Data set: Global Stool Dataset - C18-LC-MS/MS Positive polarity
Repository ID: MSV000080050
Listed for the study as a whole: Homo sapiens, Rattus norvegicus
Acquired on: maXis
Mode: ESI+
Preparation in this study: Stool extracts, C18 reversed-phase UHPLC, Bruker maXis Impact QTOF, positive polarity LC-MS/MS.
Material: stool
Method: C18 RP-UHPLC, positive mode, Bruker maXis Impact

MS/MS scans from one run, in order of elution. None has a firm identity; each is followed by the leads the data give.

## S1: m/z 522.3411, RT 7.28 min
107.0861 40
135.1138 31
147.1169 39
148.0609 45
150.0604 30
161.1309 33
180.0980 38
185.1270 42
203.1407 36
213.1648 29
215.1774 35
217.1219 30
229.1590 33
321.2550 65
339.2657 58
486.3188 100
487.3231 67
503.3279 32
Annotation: The ion is C29H48NO7+.

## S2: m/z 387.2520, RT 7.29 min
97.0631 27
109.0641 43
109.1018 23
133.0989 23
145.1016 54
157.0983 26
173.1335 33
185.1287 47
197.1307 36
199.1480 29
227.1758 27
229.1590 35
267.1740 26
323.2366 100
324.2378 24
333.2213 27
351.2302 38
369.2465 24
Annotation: C24H35O4+; most likely C24H34O4 as [M+H]+. No structure assigned.

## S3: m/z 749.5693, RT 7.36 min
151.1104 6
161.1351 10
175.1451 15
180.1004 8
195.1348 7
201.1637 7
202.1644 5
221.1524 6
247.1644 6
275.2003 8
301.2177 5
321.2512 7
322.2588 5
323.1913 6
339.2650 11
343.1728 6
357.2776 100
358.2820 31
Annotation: Tentative composition C48H77O6+. This scan alone may not settle the call. Confidence 0.80.
Annotated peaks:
- 151.1104 = C10H15O+
- 201.1637 = C15H21+
- 221.1524 = C14H21O2+
- 275.2003 = C18H27O2+
- 339.2650 = C24H35O+
- 357.2776 = C24H37O2+

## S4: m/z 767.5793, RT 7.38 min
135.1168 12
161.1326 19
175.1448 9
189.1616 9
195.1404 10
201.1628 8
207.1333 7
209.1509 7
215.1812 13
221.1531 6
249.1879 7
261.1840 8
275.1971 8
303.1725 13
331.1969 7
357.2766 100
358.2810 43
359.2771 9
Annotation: C48H79O7+; most likely C48H78O7 as [M+H]+. No structure assigned. Class: Steroids and steroid derivatives. Confidence 0.79.
Annotated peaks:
- 135.1168 = C10H15+
- 201.1628 = C15H21+
- 221.1531 = C14H21O2+
- 261.1840 = C17H25O2+
- 303.1725 = C22H23O+
- 357.2766 = C24H37O2+
- 359.2771 = C20H39O5+

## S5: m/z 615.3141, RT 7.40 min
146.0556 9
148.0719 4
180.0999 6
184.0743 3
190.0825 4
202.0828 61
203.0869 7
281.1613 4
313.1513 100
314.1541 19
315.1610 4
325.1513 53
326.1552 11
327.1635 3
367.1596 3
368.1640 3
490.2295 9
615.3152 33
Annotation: Likely Urobilinogen, CCC1=C(C)C(Cc2[nH]c(Cc3[nH]c(CC4NC(=O)C(C)=C4CC)c(C)c3CCC(=O)O)c(CCC(=O)O)c2C)NC1=O (C33H44N4O6, [M+Na]+). Class: Tetrapyrroles and derivatives. Confidence 0.71.
Candidates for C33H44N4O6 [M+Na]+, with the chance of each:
- Urobilinogen, CCC1=C(C)C(Cc2[nH]c(Cc3[nH]c(CC4NC(=O)C(C)=C4CC)c(C)c3CCC(=O)O)c(CCC(=O)O)c2C)NC1=O: 0.71
- CCC1=C(C)C(Cc2[nH]c(Cc3[nH]c(CC4NC(=O)C(CC)=C4C)c(C)c3CCC(=O)O)c(CCC(=O)O)c2C)NC1=O: 0.08
- something else: 0.21
Annotated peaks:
- 146.0556 = C4H8N3O3+
- 190.0825 = C9H13NNaO2+
- 202.0828 = C10H13NNaO2+
- 281.1613 = C16H22N2NaO+
- 315.1610 = C11H24N4NaO5+
- 615.3152 = C33H44N4NaO6+ (precursor)

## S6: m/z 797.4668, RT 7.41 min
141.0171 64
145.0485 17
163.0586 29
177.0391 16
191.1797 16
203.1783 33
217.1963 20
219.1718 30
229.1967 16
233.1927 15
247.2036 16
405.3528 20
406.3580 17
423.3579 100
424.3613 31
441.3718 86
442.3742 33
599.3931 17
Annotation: Tentatively Soyasaponin III, CC1(C)CC(O)C2(C)CCC3(C)C(=CCC4C5(C)CCC(OC6OC(C(=O)O)C(O)C(O)C6OC6OC(CO)C(O)C(O)C6O)C(C)(CO)C5CCC43C)C2C1 or a related isomer (C42H68O14, [M+H]+). Confidence 0.65.
Candidates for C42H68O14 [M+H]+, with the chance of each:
- Soyasaponin III, CC1(C)CC(O)C2(C)CCC3(C)C(=CCC4C5(C)CCC(OC6OC(C(=O)O)C(O)C(O)C6OC6OC(CO)C(O)C(O)C6O)C(C)(CO)C5CCC43C)C2C1: 0.65
- CC1(C)CC2C3=CCC4C5(C)CCC(OC6OC(C(=O)O)C(O)C(O)C6OC6OC(CO)C(O)C(O)C6O)C(C)(CO)C5CCC4(C)C3(C)CCC2(C)CC1O: 0.07
- something else: 0.28
Annotated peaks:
- 141.0171 = C6H5O4+
- 145.0485 = C6H9O4+
- 163.0586 = C6H11O5+
- 177.0391 = C6H9O6+
- 203.1783 = C15H23+
- 247.2036 = C17H27O+
- 406.3580 = C30H46+•
- 423.3579 = C30H47O+
- 441.3718 = C30H49O2+
- 599.3931 = C36H55O7+

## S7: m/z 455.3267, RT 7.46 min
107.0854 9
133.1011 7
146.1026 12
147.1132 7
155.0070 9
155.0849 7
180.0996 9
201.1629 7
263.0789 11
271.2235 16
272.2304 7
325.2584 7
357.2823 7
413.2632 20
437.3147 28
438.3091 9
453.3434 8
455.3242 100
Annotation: Tentative composition C28H43N2O3+.

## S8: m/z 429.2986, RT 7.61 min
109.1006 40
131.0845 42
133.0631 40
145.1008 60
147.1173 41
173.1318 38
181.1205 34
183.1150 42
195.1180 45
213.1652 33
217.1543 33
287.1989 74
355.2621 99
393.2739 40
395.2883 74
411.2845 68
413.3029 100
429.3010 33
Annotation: The ion is C27H41O4+.

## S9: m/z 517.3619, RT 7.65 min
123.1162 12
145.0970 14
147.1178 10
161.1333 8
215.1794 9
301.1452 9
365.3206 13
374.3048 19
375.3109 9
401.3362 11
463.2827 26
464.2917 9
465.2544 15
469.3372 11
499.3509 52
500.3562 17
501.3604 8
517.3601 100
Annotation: Tentative composition C30H49N2O5+.

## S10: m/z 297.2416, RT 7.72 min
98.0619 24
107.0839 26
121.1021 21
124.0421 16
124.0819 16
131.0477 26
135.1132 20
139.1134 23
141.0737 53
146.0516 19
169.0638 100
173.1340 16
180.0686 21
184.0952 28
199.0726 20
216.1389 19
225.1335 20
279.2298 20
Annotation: Tentative composition C18H33O3+. Some main peaks are unassigned, so the spectrum may be mixed.

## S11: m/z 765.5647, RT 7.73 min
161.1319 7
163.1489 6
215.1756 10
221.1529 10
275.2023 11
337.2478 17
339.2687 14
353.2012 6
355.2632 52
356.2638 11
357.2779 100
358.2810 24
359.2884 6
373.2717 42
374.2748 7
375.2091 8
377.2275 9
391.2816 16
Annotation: Tentative composition C48H77O7+. Confidence 0.76.
Annotated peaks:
- 161.1319 = C12H17+
- 221.1529 = C14H21O2+
- 355.2632 = C24H35O2+
- 357.2779 = C24H37O2+
- 373.2717 = C24H37O3+
- 375.2091 = C29H27+
- 391.2816 = C24H39O4+

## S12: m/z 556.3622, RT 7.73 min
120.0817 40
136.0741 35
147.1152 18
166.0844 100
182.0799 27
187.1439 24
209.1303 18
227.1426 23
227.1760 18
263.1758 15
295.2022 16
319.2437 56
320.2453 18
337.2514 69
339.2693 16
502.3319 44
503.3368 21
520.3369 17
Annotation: Likely Phe-CA, CC(CCC(=O)NC(Cc1ccccc1)C(=O)O)C1CCC2C3C(O)CC4CC(O)CCC4(C)C3CC(O)C12C or a close isomer (C33H49NO6, [M+H]+).

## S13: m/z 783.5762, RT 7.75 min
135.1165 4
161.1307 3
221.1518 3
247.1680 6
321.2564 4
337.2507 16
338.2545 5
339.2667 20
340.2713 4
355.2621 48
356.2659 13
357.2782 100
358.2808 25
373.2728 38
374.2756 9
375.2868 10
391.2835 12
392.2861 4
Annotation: Tentatively CC(CCC(=O)O)C1CCC2C3C(O)CC4CC(OC(=O)CCC(C)C5CCC6C7C(O)CC8CC(O)CCC8(C)C7CC(O)C56C)CCC4(C)C3CCC12C or a related isomer (C48H78O8, [M+H]+). Confidence 0.52.
Candidates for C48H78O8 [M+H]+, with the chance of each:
- CC(CCC(=O)O)C1CCC2C3C(O)CC4CC(OC(=O)CCC(C)C5CCC6C7C(O)CC8CC(O)CCC8(C)C7CC(O)C56C)CCC4(C)C3CCC12C: 0.26
- CC(CCC(=O)OC1CCC2(C)C(C1)CC(O)C1C2CC(O)C2(C)C(C(C)CCC(=O)O)CCC12)C1CCC2C3CCC4CC(O)CCC4(C)C3CC(O)C12C: 0.10
- CC(CCC(=O)OC1CCC2(C)C(C1)CC(O)C1C2CC(O)C2(C)C(C(C)CCC(=O)O)CCC12)C1CCC2C3C(O)CC4CC(O)CCC4(C)C3CCC12C: 0.07
- something else: 0.57
Annotated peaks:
- 247.1680 = C16H23O2+
- 321.2564 = C24H33+
- 337.2507 = C24H33O+
- 339.2667 = C24H35O+
- 355.2621 = C24H35O2+
- 357.2782 = C24H37O2+
- 373.2728 = C24H37O3+
- 375.2868 = C24H39O3+
- 391.2835 = C24H39O4+

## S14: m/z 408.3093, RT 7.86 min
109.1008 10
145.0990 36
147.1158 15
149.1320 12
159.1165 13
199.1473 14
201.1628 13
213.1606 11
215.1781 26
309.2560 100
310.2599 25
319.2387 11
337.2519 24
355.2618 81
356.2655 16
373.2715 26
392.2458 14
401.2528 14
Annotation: [M+NH4]+ of C24H38O4; best candidate, uncertain: 12-Ketolithocholic acid, CC(CCC(=O)O)C1CCC2C3CCC4CC(O)CCC4(C)C3CC(=O)C12C. Class: Steroids and steroid derivatives. Confidence 0.56.
Candidates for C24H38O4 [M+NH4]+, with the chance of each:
- 12-Ketolithocholic acid, CC(CCC(=O)O)C1CCC2C3CCC4CC(O)CCC4(C)C3CC(=O)C12C: 0.56
- 7beta-Hydroxy-12-oxo-5beta-cholan-24-oic Acid, CC(CCC(=O)O)C1CCC2C3C(O)CC4CCCCC4(C)C3CC(=O)C12C: 0.07
- 3a,7k-chenodeoxy-cholic-acid, CC(CCC(=O)O)C1CCC2C3C(=O)CC4CC(O)CCC4(C)C3CCC12C: 0.06
- something else: 0.31
Annotated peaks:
- 109.1008 = C8H13+
- 147.1158 = C11H15+
- 149.1320 = C11H17+
- 159.1165 = C12H15+
- 199.1473 = C15H19+
- 201.1628 = C15H21+
- 215.1781 = C16H23+
- 309.2560 = C23H33+
- 319.2387 = C24H31+
- 337.2519 = C24H33O+
- 355.2618 = C24H35O2+
- 373.2715 = C24H37O3+

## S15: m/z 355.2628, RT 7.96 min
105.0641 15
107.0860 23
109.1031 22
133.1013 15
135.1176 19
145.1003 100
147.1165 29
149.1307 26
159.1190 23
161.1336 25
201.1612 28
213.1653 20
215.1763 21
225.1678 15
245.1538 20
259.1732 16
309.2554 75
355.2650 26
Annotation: The ion is C24H35O2+. This scan alone may not settle the call.
